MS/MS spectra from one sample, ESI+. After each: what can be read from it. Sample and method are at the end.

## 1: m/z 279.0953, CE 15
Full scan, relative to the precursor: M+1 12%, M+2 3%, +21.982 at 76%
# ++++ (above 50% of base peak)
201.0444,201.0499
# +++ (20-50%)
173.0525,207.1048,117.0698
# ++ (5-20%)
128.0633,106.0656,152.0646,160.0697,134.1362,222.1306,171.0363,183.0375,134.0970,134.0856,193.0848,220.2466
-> Best ion formula, uncertain: C18H16OP+. Elutes at 12.4 min.

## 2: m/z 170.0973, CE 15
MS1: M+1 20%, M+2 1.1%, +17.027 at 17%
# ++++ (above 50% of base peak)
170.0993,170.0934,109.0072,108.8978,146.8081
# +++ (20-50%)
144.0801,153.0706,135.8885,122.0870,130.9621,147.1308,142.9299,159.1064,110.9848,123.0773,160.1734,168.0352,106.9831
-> Best ion formula, uncertain: C12H12N+. A better scan would help confirm this. Some main peaks are unassigned, so the spectrum may be mixed. Elutes at 12.0 min.

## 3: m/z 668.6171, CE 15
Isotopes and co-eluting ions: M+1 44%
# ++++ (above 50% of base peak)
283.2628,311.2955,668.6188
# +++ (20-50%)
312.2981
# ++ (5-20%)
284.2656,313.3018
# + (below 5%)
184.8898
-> Best ion formula, uncertain: C41H82NO5+. Elutes at 9.7 min.
Assigned peaks: 283.2628 C18H35O2+; 311.2955 C20H39O2+; 668.6188 precursor

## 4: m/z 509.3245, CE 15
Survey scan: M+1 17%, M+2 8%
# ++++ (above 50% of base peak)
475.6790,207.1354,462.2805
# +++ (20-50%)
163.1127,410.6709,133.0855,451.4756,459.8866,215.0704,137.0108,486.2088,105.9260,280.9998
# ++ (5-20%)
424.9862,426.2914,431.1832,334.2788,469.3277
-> Best ion formula, uncertain: C27H50KO6+. Another ion of the same compound would help confirm this. Some main peaks are unassigned, so the spectrum may be mixed. Elutes at 11.5 min.

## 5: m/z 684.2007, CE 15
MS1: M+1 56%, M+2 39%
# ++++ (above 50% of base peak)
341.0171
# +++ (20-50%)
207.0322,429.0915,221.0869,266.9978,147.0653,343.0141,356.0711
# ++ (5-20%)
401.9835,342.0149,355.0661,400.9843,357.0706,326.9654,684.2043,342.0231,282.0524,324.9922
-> Reads as siloxane background ion. Elutes at 12.2 min.

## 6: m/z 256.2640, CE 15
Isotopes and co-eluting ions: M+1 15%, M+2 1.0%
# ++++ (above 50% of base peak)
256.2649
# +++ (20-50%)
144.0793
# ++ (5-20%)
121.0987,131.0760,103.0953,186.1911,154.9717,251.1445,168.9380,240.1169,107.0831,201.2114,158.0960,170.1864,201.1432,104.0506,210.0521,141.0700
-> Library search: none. No formula scored well. Elutes at 9.6 min.

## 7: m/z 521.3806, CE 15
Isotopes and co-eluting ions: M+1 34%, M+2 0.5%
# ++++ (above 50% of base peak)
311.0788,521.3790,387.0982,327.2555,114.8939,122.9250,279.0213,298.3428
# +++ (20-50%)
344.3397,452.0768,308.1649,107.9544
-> Best ion formula, uncertain: C29H54NaO6+. A better scan would help confirm this. Some main peaks are unassigned, so the spectrum may be mixed. Elutes at 12.5 min.

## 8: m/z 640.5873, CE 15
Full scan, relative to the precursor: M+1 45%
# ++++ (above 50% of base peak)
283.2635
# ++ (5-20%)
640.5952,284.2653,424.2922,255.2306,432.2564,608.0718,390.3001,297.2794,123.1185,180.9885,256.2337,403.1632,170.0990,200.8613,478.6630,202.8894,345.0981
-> Best ion formula, uncertain: C39H78NO5+. Elutes at 9.6 min.
Assigned peaks: 255.2306 C16H31O2+; 283.2635 C18H35O2+; 297.2794 C19H37O2+; 640.5952 precursor

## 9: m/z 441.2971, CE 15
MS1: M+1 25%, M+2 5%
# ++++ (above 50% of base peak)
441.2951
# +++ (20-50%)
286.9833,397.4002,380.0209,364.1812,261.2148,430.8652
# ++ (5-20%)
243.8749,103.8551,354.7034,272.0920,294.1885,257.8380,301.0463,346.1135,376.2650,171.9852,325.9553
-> Ion formula C26H42NaO4+; adduct and structure open. Another ion of the same compound would help confirm this. Some main peaks are unassigned, so the spectrum may be mixed. Elutes at 11.1 min.

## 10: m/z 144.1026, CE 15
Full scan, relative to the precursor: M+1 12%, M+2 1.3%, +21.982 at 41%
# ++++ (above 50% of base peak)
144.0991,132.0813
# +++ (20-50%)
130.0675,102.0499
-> Best ion formula, uncertain: C7H14NO2+. Elutes at 10.1 min.

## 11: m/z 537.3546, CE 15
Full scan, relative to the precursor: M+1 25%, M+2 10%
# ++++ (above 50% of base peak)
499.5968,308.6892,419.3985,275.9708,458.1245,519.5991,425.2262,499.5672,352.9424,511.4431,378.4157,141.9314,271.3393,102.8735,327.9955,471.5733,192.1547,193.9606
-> Best ion formula, uncertain: C29H54KO6+. Another ion of the same compound would help confirm this. Some main peaks are unassigned, so the spectrum may be mixed. Elutes at 12.4 min.

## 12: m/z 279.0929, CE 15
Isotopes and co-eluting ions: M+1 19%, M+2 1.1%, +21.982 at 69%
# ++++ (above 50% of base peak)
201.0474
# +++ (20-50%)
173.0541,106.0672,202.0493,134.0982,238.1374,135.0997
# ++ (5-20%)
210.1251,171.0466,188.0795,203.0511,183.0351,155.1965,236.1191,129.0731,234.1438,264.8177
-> Likely Triphenylphosphine oxide, O=P(c1ccccc1)(c1ccccc1)c1ccccc1 (C18H15OP, [M+H]+). Some main peaks are unassigned, so the spectrum may be mixed. Elutes at 10.2 min.

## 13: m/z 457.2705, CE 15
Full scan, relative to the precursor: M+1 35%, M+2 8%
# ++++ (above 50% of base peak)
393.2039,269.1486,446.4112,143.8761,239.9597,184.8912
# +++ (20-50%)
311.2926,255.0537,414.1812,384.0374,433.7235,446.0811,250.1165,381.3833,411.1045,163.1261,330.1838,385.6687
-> Ion formula C26H42KO4+; adduct and structure open. Another ion of the same compound would help confirm this. Some main peaks are unassigned, so the spectrum may be mixed. Elutes at 11.1 min.

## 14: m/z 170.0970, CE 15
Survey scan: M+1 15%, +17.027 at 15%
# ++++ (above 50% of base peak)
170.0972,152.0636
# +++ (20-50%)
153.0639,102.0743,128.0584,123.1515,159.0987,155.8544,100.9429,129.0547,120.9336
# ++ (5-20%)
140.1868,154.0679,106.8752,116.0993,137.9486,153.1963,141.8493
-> Ion formula C12H12N+; adduct and structure open. A better scan would help confirm this. Some main peaks are unassigned, so the spectrum may be mixed. Elutes at 10.2 min.

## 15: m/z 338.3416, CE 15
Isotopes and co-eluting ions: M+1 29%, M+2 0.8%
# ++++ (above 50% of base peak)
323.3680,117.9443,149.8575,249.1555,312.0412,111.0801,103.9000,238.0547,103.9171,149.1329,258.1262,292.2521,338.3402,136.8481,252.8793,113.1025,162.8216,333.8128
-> Best ion formula, uncertain: C22H44NO+. A better scan would help confirm this. Some main peaks are unassigned, so the spectrum may be mixed. Elutes at 10.9 min.

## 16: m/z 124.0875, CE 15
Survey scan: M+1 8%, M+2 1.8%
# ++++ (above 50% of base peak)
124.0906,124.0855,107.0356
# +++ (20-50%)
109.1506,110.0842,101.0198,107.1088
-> Best ion formula, uncertain: C6H10N3+. A better scan would help confirm this. Elutes at 10.8 min.

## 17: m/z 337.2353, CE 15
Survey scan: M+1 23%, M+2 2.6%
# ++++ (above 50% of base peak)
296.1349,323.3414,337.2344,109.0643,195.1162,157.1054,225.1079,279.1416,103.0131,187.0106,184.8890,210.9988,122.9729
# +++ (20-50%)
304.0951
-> Best ion formula, uncertain: C18H34NaO4+. Another ion of the same compound would help confirm this. Some main peaks are unassigned, so the spectrum may be mixed. Elutes at 9.7 min.

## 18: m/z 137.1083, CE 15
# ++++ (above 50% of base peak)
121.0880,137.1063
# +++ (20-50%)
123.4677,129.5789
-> Likely formula C8H12N2 ([M+H]+, ion C8H13N2+). A better scan would help confirm this. The spectrum may be mixed. Elutes at 12.5 min.
Possible structures for C8H12N2 [M+H]+ (probability): (3,5-dimethylphenyl)hydrazine, Cc1cc(C)cc(NN)c1 (0.22); 2-propylidenepyridin-1-amine, CCC=C1C=CC=CN1N (0.08); (3-methylcyclohepta-1,4,6-trien-1-yl)hydrazine, CC1C=CC=CC(NN)=C1 (0.03); not listed (0.67)

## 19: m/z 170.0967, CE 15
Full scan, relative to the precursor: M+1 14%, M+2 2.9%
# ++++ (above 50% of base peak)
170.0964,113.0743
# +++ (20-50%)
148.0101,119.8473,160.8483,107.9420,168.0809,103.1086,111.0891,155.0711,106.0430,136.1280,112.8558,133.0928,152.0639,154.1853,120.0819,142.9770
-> Ion formula C12H12N+; adduct and structure open. A better scan would help confirm this. Some main peaks are unassigned, so the spectrum may be mixed. Elutes at 9.5 min.

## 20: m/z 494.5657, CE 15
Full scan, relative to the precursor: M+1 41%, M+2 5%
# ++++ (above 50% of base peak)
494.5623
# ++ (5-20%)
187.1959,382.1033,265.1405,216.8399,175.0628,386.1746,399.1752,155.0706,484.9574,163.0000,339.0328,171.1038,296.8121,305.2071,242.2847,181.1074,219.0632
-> Best ion formula, uncertain: C34H72N+. A better scan would help confirm this. Some main peaks are unassigned, so the spectrum may be mixed. Elutes at 9.5 min.

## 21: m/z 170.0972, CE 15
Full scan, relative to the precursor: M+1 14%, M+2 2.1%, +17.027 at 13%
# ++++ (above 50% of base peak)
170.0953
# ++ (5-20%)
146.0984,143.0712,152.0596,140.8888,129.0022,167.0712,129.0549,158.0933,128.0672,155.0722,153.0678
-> Ion formula C12H12N+; adduct and structure open. A better scan would help confirm this. Elutes at 10.8 min.

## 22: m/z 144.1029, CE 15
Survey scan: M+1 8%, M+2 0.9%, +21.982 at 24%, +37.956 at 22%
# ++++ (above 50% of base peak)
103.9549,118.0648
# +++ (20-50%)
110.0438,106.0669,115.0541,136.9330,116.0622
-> Ion formula C7H14NO2+; adduct and structure open. A better scan would help confirm this. Some main peaks are unassigned, so the spectrum may be mixed. Elutes at 12.6 min.

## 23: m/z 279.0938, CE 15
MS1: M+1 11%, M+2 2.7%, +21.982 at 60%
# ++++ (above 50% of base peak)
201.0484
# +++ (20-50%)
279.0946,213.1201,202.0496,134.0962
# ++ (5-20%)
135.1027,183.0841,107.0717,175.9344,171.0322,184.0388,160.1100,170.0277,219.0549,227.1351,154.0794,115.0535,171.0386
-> Ion formula C18H16OP+; adduct and structure open. Some main peaks are unassigned, so the spectrum may be mixed. Elutes at 12.9 min.

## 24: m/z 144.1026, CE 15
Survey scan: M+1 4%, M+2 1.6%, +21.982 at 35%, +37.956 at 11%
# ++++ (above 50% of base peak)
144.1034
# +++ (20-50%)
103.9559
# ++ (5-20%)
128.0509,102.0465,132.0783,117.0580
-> Best ion formula, uncertain: C7H14NO2+. Some main peaks are unassigned, so the spectrum may be mixed. Elutes at 9.5 min.

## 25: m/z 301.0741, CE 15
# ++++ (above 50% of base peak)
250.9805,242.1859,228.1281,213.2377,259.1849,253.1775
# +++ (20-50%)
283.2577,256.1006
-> Ion formula C18H15NaOP+; adduct and structure open. Another ion of the same compound would help confirm this. Some main peaks are unassigned, so the spectrum may be mixed. The spectrum may be mixed. Elutes at 11.8 min.

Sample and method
Instrument: Waters SYNAPT G2-S
